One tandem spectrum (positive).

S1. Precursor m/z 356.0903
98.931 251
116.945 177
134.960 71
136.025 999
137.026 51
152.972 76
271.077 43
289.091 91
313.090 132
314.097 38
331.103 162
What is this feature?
Formula candidates: C15H19FN3O2S2+ 0.46. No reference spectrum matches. Eluted at 118 s.

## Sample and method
Organism or sample type: Xenorhabdus hominickii
Mass spectrometer: impact HD
Setting: growth temperature 28 C
Medium: DSMZ medium 830
Strain: DSM 17903
Extract: methanol
Data set: Untargeted LC-MS/MS bacterial exometabolome
Keywords: Natural products
